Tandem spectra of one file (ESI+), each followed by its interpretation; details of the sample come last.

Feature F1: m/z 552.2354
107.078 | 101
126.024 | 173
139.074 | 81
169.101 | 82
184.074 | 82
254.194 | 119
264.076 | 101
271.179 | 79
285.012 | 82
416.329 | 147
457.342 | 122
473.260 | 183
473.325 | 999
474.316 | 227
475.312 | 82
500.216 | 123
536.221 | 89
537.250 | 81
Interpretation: Best ion formula, uncertain: C26H43KNO7S+. Another ion of the same compound would help confirm this. Some main peaks are unassigned, so the spectrum may be mixed. Elutes at 4.5 min.

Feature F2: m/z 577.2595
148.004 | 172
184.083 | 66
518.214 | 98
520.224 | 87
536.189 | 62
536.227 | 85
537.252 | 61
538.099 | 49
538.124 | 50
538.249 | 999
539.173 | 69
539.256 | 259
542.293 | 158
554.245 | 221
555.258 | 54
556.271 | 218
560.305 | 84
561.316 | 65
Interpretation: Composition C29H46KO7S+; not identified further. Another ion of the same compound would help confirm this. Some main peaks are unassigned, so the spectrum may be mixed. Elutes at 4.7 min.

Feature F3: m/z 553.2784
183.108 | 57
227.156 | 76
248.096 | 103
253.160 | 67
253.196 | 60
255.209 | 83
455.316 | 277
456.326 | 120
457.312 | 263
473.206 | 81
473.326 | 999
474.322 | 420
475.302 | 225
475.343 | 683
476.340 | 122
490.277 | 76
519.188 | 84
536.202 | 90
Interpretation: Composition C27H46NaO8S+; not identified further. Elutes at 4.8 min.

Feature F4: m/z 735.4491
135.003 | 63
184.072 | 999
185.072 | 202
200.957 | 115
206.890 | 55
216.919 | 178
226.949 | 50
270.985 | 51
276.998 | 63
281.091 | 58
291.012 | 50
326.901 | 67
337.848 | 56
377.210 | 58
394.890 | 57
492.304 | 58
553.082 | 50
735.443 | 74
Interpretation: Tentatively the lipid SM 33:5;O3 (C38H69N2O7P, [M+K]+). Elutes at 7.9 min.

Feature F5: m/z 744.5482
158.964 | 59
184.072 | 999 C5H15NO4P+
200.934 | 57
200.957 | 269
206.899 | 43
216.917 | 59
226.953 | 108
270.968 | 43
280.971 | 41
301.133 | 68
306.275 | 45
336.928 | 94
341.306 | 81
435.384 | 43 C28H51O3+
603.538 | 263 C39H71O4+
604.537 | 232 C35H75NO4P+
605.529 | 44
605.580 | 47
Interpretation: Best ion formula, uncertain: C41H79NO8P+. Class: Glycerophospholipids. Elutes at 8.0 min.

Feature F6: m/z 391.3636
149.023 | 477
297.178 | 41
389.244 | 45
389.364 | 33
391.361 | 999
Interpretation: Composition C23H48N2NaO+; not identified further. Another ion of the same compound would help confirm this. Elutes at 8.3 min.

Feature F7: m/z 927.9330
453.476 | 173 C29H61N2O+
475.456 | 999
476.458 | 310
477.459 | 58
479.496 | 123 C31H63N2O+
Interpretation: Best ion formula, uncertain: C58H120N4NaO2+. Another ion of the same compound would help confirm this. Elutes at 9.6 min.

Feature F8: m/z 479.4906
186.220 | 598 C12H28N+
187.227 | 137
216.923 | 48
268.298 | 999 C18H38N+
269.302 | 208
476.459 | 44
479.489 | 661 C31H63N2O+ precursor
Interpretation: C31H63N2O+; most likely C31H62N2O as [M+H]+. No structure assigned. A better scan would help confirm this. Elutes at 9.6 min.
Chance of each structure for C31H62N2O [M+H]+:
  17% CCCCCCCCC=CCCCCCCCCNC(=O)NCCCCCCCCCCCC (in silico)
  83% other

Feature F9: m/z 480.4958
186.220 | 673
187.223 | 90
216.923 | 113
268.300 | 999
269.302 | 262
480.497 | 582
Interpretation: C31H63N2O+; most likely C31H62N2O as [M+H]+. No structure assigned. The selected precursor is its M+1 isotope peak. Elutes at 9.7 min.

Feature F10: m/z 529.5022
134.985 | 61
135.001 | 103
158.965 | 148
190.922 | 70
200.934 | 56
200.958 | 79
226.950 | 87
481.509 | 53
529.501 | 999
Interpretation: Composition C33H66N2NaO+; not identified further. Another ion of the same compound would help confirm this. Elutes at 10.2 min.

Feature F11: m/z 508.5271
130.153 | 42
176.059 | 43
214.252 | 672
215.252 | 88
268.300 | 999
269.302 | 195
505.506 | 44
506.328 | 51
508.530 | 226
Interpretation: C33H67N2O+; most likely C33H66N2O as [M+H]+. No structure assigned. The selected precursor is its M+1 isotope peak. Elutes at 10.2 min.

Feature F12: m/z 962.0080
158.965 | 62
216.920 | 111
226.952 | 209
352.893 | 86
362.915 | 60
420.893 | 92
430.904 | 40
481.505 | 999 C31H65N2O+
482.430 | 81
482.512 | 467
483.520 | 112 C31H67N2O+
624.846 | 42
Interpretation: C62H129N4O2+; most likely C31H64N2O as [2M+H]+. No structure assigned. Another ion of the same compound would help confirm this. Elutes at 10.2 min.

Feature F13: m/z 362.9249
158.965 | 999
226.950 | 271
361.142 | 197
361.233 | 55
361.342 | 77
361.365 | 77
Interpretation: Likely inorganic or metal-containing ion. Elutes at 10.2 min.

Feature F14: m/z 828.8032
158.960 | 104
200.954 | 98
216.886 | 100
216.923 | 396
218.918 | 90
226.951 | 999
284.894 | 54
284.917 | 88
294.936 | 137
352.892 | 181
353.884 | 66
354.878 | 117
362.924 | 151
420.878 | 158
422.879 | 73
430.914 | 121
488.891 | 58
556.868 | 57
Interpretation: Probably not a sample metabolite as such: salt cluster ion, C11H11O22ClNa13+. Elutes at 10.7 min.

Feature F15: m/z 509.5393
111.073 | 30
130.159 | 31 C8H20N+
132.985 | 21
168.162 | 23
214.251 | 310 C14H32N+
215.253 | 42
242.216 | 31
242.283 | 513 C16H36N+
243.284 | 121
256.251 | 28
257.258 | 34 C15H33N2O+
270.314 | 209 C18H40N+
271.313 | 56
285.283 | 47
299.328 | 21 C20H43O+
507.335 | 21
509.536 | 999 C33H69N2O+ precursor
Interpretation: C33H69N2O+; most likely C33H68N2O as [M+H]+. No structure assigned. Elutes at 10.9 min.
Chance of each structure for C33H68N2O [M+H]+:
  46% 1-octadecyl-3-tetradecylurea, CCCCCCCCCCCCCCCCCCNC(=O)NCCCCCCCCCCCCCC
  22% 1,3-dihexadecylurea, CCCCCCCCCCCCCCCCNC(=O)NCCCCCCCCCCCCCCCC
  32% other

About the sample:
Source given for the study: animalia
Acquired on: maXis
Preparation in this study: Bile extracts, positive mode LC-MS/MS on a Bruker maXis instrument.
Method: positive mode LC-MS/MS, maXis
Material: bile
Project: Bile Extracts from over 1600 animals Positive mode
